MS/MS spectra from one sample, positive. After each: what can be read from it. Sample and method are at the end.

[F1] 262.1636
1) 84.044 15 (C4H6NO+)
2) 84.081 19 (C5H10N+)
3) 97.030 20 (C5H5O2+)
4) 98.095 13
5) 100.074 14
6) 100.113 14 (C6H14N+)
7) 102.053 16
8) 109.031 15
9) 110.072 19
10) 111.060 15
11) 114.056 13 (C5H8NO2+)
12) 120.082 39 (C8H10N+)
13) 130.050 30 (C5H8NO3+)
14) 142.122 11 (C8H16NO+)
15) 144.064 31 (C6H10NO3+)
16) 158.093 11
17) 167.091 11 (C6H15O5+ (loss of C6H9N))
18) 196.072 11
19) 199.099 12 (C10H15O4+ (loss of C2H9NO))
20) 232.075 32
21) 233.083 11
22) 244.152 100
Result: Tentative composition C12H24NO5+. This scan alone may not settle the call. Retention 36 s.

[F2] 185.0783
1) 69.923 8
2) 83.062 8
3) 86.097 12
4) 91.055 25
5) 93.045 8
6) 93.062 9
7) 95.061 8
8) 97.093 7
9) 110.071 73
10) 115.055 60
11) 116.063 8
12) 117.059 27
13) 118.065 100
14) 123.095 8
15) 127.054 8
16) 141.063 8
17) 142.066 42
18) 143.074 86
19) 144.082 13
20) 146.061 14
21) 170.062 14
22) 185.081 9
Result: Not annotated. Retention 45 s.

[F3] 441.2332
1) 85.028 11 (C4H5O2+)
2) 105.074 13
3) 116.071 45 (C5H10NO2+)
4) 147.076 56 (C5H11N2O3+)
5) 148.081 14
6) 169.132 95
7) 170.136 28
8) 173.130 23 (C8H17N2O2+)
9) 181.097 22 (C9H13N2O2+)
10) 197.128 30 (C10H17N2O2+)
11) 203.051 23
12) 227.102 91
13) 228.120 12 (C6H18N3O6+)
14) 230.114 14 (C9H16N3O4+)
15) 234.089 15 (C11H12N3O3+)
16) 235.115 15 (C17H15O+)
17) 244.129 100 (C10H18N3O4+)
18) 247.106 15
19) 259.114 23
20) 264.128 24
21) 326.170 27 (C15H24N3O5+)
22) 327.174 11
Result: Ion C20H33N4O7+, likely [M+H]+ of C20H32N4O7; structure open. This scan alone may not settle the call. Retention 74 s.
Possible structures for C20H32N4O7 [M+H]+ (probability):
  CC(C)C(NC(=O)C1CCCN1)C(=O)NC(CCC(=O)O)C(=O)N1CCCC1C(=O)O (in silico), p=0.13
  other, p=0.87

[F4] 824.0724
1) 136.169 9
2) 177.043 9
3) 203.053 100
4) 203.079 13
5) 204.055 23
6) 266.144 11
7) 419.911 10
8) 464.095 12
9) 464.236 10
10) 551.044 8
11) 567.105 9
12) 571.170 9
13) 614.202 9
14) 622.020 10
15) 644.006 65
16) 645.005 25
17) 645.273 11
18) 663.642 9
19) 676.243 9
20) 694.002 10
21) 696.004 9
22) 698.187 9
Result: Neutral losses: C6H12O6 to 644.006. Retention 123 s.

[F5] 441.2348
1) 81.071 18 (C6H9+)
2) 116.074 28
3) 130.052 16
4) 147.075 18 (C5H11N2O3+)
5) 169.136 100 (C9H17N2O+)
6) 171.076 23 (C7H11N2O3+)
7) 173.129 15 (C8H17N2O2+)
8) 184.109 20 (C8H14N3O2+)
9) 195.072 15 (C4H11N4O5+)
10) 197.128 37 (C10H17N2O2+)
11) 198.167 15
12) 205.032 15
13) 212.105 30 (C9H14N3O3+)
14) 213.080 15
15) 213.109 21 (C6H17N2O6+)
16) 215.135 20
17) 216.099 17 (C8H14N3O4+)
18) 227.103 70 (C10H15N2O4+)
19) 229.109 17
20) 244.132 29
21) 326.168 15
22) 423.226 14 (C20H31N4O6+ (loss of H2O))
Result: Tentative composition C20H33N4O7+. This spectrum alone may not be enough to confirm it. Retention 155 s.

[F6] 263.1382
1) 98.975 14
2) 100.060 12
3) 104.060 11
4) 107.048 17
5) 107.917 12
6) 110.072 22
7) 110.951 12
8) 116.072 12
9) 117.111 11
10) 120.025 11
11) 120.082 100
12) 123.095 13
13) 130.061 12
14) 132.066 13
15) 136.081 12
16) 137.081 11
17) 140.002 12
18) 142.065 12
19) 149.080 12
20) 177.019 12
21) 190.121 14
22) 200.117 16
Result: Ranked ion formulas (unconfirmed): C14H19N2O3+ (score 0.20, explains 47%). Fragments with one fitting formula: 116.072 C5H10NO2+. Retention 197 s.

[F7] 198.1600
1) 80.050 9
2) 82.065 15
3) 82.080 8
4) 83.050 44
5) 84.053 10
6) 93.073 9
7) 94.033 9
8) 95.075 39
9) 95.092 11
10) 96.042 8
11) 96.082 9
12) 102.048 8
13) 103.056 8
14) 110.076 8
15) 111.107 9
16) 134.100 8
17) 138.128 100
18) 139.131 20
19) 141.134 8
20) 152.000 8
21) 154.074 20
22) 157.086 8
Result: Ranked ion formulas (unconfirmed): C10H20N3O+ (score 0.18, explains 50%). Fragments with one fitting formula: 96.082 C6H10N+. Retention 242 s.

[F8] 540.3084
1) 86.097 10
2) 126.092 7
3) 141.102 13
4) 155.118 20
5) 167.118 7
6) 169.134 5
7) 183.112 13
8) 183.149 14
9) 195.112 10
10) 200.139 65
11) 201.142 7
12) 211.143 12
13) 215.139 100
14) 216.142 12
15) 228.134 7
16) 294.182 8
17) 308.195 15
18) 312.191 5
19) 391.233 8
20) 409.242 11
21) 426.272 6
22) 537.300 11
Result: Ranked ion formulas (unconfirmed): C27H46N3O6S+ (score 0.16, explains 96%). Fragments with one fitting formula: 86.097 C5H12N+. Retention 276 s.

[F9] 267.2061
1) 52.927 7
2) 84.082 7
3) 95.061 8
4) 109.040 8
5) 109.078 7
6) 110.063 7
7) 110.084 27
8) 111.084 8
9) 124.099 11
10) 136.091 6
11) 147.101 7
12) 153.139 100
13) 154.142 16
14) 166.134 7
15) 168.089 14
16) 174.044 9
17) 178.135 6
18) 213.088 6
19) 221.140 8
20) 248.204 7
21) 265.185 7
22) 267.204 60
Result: Ranked ion formulas (unconfirmed): C15H27N2O2+ (score 0.28, explains 62%). Fragments with one fitting formula: 109.078 C6H9N2+, 95.061 C5H7N2+, 84.082 C5H10N+. Retention 291 s.

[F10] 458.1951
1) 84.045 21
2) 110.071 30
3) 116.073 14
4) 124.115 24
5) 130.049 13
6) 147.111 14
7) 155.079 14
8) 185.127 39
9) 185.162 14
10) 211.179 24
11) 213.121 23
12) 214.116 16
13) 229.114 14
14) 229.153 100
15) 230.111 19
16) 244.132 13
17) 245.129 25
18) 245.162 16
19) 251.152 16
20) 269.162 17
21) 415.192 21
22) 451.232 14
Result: Neutral losses: HNCO to 415.192. Fragments with one fitting formula: 84.045 C4H6NO+. Retention 298 s.

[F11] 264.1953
1) 86.101 7
2) 103.056 6 (C8H7+)
3) 106.070 12
4) 120.083 7 (C8H10N+)
5) 132.086 12
6) 134.098 14 (C9H12N+)
7) 135.104 19
8) 139.121 6
9) 146.098 10 (C10H12N+)
10) 150.127 100 (C10H16N+)
11) 151.130 13
12) 154.024 6
13) 162.127 41 (C11H16N+)
14) 163.132 12
15) 165.091 6 (C10H13O2+ (loss of C6H13N))
16) 182.105 6
17) 189.150 6
18) 197.105 7
19) 200.145 7 (C14H18N+ (loss of C2H8O2))
20) 213.210 6
21) 224.116 11
22) 264.195 74 (precursor)
Result: Ion C16H26NO2+, likely [M+H]+ of C16H25NO2; structure open. Retention 303 s.
Possible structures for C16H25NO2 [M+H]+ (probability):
  2-[(2,6-diethylanilino)methyl]-3-methylbutanoic acid, CCc1cccc(CC)c1NCC(C(=O)O)C(C)C, p=0.05
  N-(4-butan-2-ylphenyl)-2,2-dimethyl-1,3-dioxan-5-amine, CCC(C)c1ccc(NC2COC(C)(C)OC2)cc1, p=0.04
  2-[(2-tert-butylanilino)methyl]-3-methylbutanoic acid, CC(C)C(CNc1ccccc1C(C)(C)C)C(=O)O, p=0.03
  other, p=0.88

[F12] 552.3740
1) 136.075 9 (C8H10NO+)
2) 147.073 8
3) 155.083 7 (C7H11N2O2+)
4) 183.111 16 (C4H15N4O4+)
5) 183.149 36 (C10H19N2O+)
6) 211.144 44 (C11H19N2O2+)
7) 213.156 9
8) 215.141 14 (C10H19N2O3+)
9) 225.195 6
10) 229.153 100 (C11H21N2O3+)
11) 230.115 8 (C9H16N3O4+)
12) 230.157 10
13) 244.127 7 (C5H18N5O6+)
14) 245.123 7 (C9H17N4O4+)
15) 316.143 8
16) 322.175 7
17) 324.226 8
18) 342.234 7 (C12H32N5O6+)
19) 357.164 8
20) 430.206 10
21) 479.727 7
22) 550.769 7
Result: Tentative composition C28H50N5O6+. Retention 308 s.
Possible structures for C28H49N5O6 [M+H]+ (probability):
  CCC(C)C(N)C(=O)N1CCCC1C(=O)NC(C(=O)N1CCCC1C(=O)NC(C(=O)O)C(C)CC)C(C)CC (in silico), p=0.13
  other, p=0.87

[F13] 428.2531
1) 105.067 12 (C3H9N2O2+)
2) 110.073 33
3) 116.069 34 (C5H10NO2+)
4) 122.068 11
5) 138.128 100 (C9H16N+)
6) 140.144 13 (C9H18N+)
7) 158.101 12
8) 166.121 13 (C5H16N3O3+)
9) 174.057 14 (C10H8NO2+)
10) 188.142 48
11) 189.143 12
12) 236.172 12
13) 258.142 13
14) 285.196 39 (C18H25N2O+)
15) 286.199 13
16) 331.200 37 (C19H27N2O3+ (loss of C5H7NO))
17) 391.206 21
18) 392.202 17
19) 397.234 21
20) 409.201 14
21) 419.203 18
22) 428.249 27
Result: Tentative composition C24H34N3O4+. Class: Carboxylic acids and derivatives. This scan alone may not settle the call. Retention 313 s.

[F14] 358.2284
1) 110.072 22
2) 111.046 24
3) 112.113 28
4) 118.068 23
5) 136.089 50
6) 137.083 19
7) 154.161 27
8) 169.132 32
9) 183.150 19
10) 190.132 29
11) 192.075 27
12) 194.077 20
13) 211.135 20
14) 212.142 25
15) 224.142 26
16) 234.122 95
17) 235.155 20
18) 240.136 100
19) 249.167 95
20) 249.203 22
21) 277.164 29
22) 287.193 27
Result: Fragments with one fitting formula: 154.161 C10H20N+, 112.113 C7H14N+. Retention 314 s.

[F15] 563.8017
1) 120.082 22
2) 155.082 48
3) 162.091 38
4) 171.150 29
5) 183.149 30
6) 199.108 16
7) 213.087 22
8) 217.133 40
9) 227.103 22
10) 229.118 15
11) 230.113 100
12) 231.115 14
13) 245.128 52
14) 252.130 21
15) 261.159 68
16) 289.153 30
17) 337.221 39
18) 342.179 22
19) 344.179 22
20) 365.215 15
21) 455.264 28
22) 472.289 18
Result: Fragments with one fitting formula: 120.082 C8H10N+. Retention 315 s.

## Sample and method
Organism or sample type: Staphylococcus aureus
Instrument: maxis
Preparation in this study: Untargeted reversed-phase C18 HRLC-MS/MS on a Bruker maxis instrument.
Medium: RPMI
Study: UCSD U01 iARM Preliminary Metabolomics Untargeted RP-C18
Keywords: UCSD U01
Accession: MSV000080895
